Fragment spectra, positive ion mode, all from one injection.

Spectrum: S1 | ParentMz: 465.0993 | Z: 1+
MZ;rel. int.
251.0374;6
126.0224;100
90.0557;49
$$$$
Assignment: Tentative formulas, best first: C13H23N4NaO11P+ 0.48; C19H22N4O6PS+ 0.40. Fragments with one fitting formula: 90.0557 C3H8NO2+. Elutes at 7.5 min. Collision energy 35.

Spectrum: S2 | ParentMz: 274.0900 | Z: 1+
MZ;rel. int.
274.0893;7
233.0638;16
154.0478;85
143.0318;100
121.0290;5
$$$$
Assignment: Likely CC(NC(C=O)C(O)C(O)C(O)CO)C(=O)O (C9H17NO7, [M+Na]+). Elutes at 6.9 min. Collision energy 35.
Fragment ions: 274.0893 = C9H17NNaO7+ (precursor); 233.0638 = C7H14NaO7+ (C2H3N lost); 154.0478 = C5H9NNaO3+; 143.0318 = C4H8NaO4+; 121.0290 = C7H5O2+
Ranked candidates for C9H17NO7 [M+Na]+: 79% CC(NC(C=O)C(O)C(O)C(O)CO)C(=O)O; 3% CC(NC1C(O)OC(CO)C(O)C1O)C(=O)O (in silico); 18% not listed

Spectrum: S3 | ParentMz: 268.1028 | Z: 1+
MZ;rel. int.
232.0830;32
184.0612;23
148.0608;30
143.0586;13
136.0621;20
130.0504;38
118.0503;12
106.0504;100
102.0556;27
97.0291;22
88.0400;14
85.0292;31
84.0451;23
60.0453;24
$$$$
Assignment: Tentatively O=C(O)C(CO)NC1OC(CO)C(O)C(O)C1O (C9H17NO8, [M+H]+). Elutes at 7.8 min. Collision energy 35.
Fragment ions: 232.0830 = C9H14NO6+ (2 H2O lost); 184.0612 = C8H10NO4+ (CH8O4 lost); 148.0608 = C5H10NO4+; 130.0504 = C5H8NO3+; 118.0503 = C4H8NO3+; 106.0504 = C3H8NO3+; 102.0556 = C4H8NO2+; 97.0291 = C5H5O2+; 88.0400 = C3H6NO2+; 85.0292 = C4H5O2+; 84.0451 = C4H6NO+; 60.0453 = C2H6NO+
Ranked candidates for C9H17NO8 [M+H]+: 61% O=C(O)C(CO)NC1OC(CO)C(O)C(O)C1O; 6% O-(alpha-mannosyl)-serine, NC(COC1OC(CO)C(O)C(O)C1O)C(=O)O; 3% N-(1-Deoxy-1-fructosyl)serine, O=C(O)C(CO)NCC1(O)OC(CO)C(O)C1O; 30% not listed

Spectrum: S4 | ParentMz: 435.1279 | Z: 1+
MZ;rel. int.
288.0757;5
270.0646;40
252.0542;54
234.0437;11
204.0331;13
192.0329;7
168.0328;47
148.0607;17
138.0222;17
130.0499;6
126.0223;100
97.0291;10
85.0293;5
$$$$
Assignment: Tentative formulas, best first: C15H24N4O9P+ 0.40. Fragments with one fitting formula: 130.0499 C5H8NO3+, 97.0291 C5H5O2+. Elutes at 8.1 min. Collision energy 35.

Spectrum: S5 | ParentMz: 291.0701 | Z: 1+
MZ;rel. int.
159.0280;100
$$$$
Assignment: Ion formula probably C10H12N4NaO5+. Elutes at 5.0 min. Collision energy 35.
Fragment ions: 159.0280 = C5H4N4NaO+
Ranked candidates for C10H12N4O5 [M+Na]+: 38% Inosine, O=c1nc[nH]c2c1ncn2C1OC(CO)C(O)C1O; 62% not listed

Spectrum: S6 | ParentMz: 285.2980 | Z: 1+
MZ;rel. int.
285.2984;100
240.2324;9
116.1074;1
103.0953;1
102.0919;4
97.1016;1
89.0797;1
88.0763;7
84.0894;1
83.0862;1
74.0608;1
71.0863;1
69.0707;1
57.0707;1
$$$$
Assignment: Fragments with one fitting formula: 83.0862 C6H11+, 74.0608 C3H8NO+, 71.0863 C5H11+, 69.0707 C5H9+, 57.0707 C4H9+. Elutes at 2.7 min. Collision energy 35.

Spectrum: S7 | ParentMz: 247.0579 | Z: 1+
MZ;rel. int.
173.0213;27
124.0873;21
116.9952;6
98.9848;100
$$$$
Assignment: Likely glycero-3-phospho-(1'-glycerol), O=P(O)(OCC(O)CO)OCC(O)CO (C6H15O8P, [M+H]+). Elutes at 6.7 min. Collision energy 35.
Fragment ions: 173.0213 = C3H10O6P+ (C3H6O2 lost); 98.9848 = H4O4P+
Ranked candidates for C6H15O8P [M+H]+: 71% glycero-3-phospho-(1'-glycerol), O=P(O)(OCC(O)CO)OCC(O)CO; 4% O=P(O)(OCC(O)CO)OC(CO)CO; 25% not listed

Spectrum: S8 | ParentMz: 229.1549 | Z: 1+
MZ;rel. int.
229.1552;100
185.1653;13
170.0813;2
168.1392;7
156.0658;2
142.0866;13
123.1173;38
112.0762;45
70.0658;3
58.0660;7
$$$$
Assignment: Tentatively CC1(C)CC(NC(=O)C(=O)O)CC(C)(C)N1 (C11H20N2O3, [M+H]+). Elutes at 5.1 min. Collision energy 35.
Fragment ions: 229.1552 = C11H21N2O3+ (precursor); 185.1653 = C10H21N2O+ (CO2 lost); 170.0813 = C8H12NO3+ (C3H9N lost); 168.1392 = C10H18NO+ (CH3NO2 lost); 156.0658 = C7H10NO3+ (C4H11N lost); 142.0866 = C7H12NO2+ (C4H9NO lost); 123.1173 = C9H15+; 112.0762 = C6H10NO+; 70.0658 = C4H8N+; 58.0660 = C3H8N+
Ranked candidates for C11H20N2O3 [M+H]+: 55% CC1(C)CC(NC(=O)C(=O)O)CC(C)(C)N1; 45% not listed

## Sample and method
Organism: Mus musculus
Instrument: Thermo Q Exactive Orbitrap
Time: embryonic day 15
Treatment: 13C-glucose infusion of dam for 3 hours
Health: diabetic pregnancy (hyperglycemic)
Material: fetal heart
Genotype: Akita diabetic dam
Sample: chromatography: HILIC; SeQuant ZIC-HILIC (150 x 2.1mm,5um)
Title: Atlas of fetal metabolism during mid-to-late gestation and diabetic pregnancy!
